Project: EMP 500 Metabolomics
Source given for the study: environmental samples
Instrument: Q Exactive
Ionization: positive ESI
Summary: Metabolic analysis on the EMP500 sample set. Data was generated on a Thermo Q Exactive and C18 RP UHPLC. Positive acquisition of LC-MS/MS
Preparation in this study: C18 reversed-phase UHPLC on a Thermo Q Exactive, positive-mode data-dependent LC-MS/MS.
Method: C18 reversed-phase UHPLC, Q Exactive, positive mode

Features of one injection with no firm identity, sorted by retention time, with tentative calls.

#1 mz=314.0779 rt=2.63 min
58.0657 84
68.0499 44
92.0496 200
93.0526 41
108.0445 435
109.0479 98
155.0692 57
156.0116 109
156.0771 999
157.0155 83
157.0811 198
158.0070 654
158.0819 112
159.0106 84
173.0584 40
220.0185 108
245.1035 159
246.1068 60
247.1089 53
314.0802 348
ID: Unknown.

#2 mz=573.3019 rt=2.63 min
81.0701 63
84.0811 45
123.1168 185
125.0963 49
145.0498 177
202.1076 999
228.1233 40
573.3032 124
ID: Tentative formulas, best first: C27H45N2O11+ 0.26.

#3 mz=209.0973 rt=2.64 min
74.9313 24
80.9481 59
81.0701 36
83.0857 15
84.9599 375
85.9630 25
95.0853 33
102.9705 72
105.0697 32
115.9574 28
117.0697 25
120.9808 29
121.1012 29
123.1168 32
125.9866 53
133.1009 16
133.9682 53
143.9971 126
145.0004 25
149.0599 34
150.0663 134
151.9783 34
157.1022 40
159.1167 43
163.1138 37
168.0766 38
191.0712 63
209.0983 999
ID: Ion formula C10H18NaOS+; adduct and structure open. This ion alone may not settle the call.

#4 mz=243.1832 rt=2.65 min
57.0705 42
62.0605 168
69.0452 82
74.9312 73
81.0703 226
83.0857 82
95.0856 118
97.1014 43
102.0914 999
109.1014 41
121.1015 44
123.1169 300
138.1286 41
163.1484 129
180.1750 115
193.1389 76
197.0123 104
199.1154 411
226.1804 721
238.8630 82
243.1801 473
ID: Unassigned.

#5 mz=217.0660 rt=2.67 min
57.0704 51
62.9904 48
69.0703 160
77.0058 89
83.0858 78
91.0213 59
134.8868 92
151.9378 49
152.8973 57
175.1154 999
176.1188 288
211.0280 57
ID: Ion formula C11H14NaOS+; adduct and structure open. This ion alone may not settle the call. Much of the strong signal is not assigned to this ion.

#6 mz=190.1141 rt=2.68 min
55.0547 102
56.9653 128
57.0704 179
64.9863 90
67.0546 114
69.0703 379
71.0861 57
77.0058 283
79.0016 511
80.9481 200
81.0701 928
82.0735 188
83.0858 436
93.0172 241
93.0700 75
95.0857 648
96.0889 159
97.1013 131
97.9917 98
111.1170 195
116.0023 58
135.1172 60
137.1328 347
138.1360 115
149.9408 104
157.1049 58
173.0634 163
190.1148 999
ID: Unassigned.

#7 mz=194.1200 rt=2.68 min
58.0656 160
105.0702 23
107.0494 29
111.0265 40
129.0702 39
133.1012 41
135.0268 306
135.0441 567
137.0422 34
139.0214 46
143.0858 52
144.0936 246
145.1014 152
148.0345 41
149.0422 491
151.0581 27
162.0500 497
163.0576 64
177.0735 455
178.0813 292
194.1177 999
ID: Unassigned.

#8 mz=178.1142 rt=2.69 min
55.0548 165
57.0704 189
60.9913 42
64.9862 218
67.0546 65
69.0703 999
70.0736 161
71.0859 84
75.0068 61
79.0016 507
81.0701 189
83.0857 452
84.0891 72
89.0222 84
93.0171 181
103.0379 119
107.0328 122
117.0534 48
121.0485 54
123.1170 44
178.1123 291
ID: Unassigned.

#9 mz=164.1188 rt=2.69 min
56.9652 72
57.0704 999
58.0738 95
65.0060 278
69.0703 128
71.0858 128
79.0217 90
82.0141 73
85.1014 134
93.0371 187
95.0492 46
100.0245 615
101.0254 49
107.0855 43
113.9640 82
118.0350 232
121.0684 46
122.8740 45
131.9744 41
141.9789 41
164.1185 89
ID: Ion formula probably C9H14N3+. This scan alone may not settle the call.

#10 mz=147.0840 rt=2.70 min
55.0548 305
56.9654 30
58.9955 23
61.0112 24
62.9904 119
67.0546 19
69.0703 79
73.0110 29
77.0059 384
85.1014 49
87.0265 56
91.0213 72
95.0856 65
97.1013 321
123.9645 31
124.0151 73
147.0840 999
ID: C7H15OS+; most likely C7H14OS as [M+H]+. No structure assigned. (p = 0.85).
Peak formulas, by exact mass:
- m/z 147.0840 precursor
- m/z 97.1013 C7H13+ (H2OS lost)
- m/z 95.0856 C7H11+ (H4OS lost)
- m/z 91.0213 C3H7OS+ (C4H8 lost)
- m/z 87.0265 C4H7S+ (C3H8O lost)
- m/z 85.1014 C6H13+ (CH2OS lost)
- m/z 77.0059 C2H5OS+ (C5H10 lost)
- m/z 73.0110 C3H5S+ (C4H10O lost)
- m/z 69.0703 C5H9+ (C2H6OS lost)
- m/z 67.0546 C5H7+ (C2H8OS lost)
- m/z 62.9904 CH3OS+ (C6H12 lost)
- m/z 61.0112 C2H5S+ (C5H10O lost)
- m/z 58.9955 C2H3S+ (C5H12O lost)
- m/z 55.0548 C4H7+ (C3H8OS lost)

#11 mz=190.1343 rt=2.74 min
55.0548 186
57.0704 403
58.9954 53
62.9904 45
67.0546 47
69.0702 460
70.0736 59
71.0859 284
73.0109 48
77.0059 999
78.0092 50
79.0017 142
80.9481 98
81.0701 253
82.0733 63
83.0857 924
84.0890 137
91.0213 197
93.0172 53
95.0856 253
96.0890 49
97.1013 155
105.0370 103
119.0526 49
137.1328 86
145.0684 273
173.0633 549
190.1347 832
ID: Ion formula probably C11H16N3+. (p = 0.56).
Peak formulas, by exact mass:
- m/z 190.1347 precursor
- m/z 97.1013 C7H13+ (C4H3N3 lost)
- m/z 95.0856 C7H11+ (C4H5N3 lost)
- m/z 83.0857 C6H11+ (C5H5N3 lost)
- m/z 81.0701 C6H9+ (C5H7N3 lost)
- m/z 71.0859 C5H11+ (C6H5N3 lost)
- m/z 69.0702 C5H9+ (C6H7N3 lost)
- m/z 67.0546 C5H7+ (C6H9N3 lost)
- m/z 57.0704 C4H9+ (C7H7N3 lost)
- m/z 55.0548 C4H7+ (C7H9N3 lost)

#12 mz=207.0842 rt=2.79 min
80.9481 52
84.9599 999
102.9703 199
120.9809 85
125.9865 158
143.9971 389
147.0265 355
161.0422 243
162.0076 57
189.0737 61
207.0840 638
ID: Ion formula C12H15OS+; adduct and structure open. This scan alone may not settle the call. Much of the strong signal is not assigned to this ion.

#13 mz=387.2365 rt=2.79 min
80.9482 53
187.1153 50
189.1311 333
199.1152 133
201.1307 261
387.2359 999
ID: Ion formula probably C20H35O7+. This ion alone may not settle the call.

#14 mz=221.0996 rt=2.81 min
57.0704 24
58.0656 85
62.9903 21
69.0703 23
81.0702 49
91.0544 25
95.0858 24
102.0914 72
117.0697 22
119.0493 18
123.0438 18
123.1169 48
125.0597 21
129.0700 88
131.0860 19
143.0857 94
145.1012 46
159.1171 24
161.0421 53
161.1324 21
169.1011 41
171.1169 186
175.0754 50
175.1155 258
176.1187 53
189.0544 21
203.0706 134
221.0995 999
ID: Ion formula C13H17OS+; adduct and structure open. This scan alone may not settle the call.

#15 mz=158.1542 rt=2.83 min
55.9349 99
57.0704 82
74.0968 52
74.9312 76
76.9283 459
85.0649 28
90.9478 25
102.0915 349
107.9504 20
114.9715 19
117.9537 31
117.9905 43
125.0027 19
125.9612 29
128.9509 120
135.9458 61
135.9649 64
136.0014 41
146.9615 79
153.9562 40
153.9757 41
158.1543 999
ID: Ion formula probably C9H20NO+.
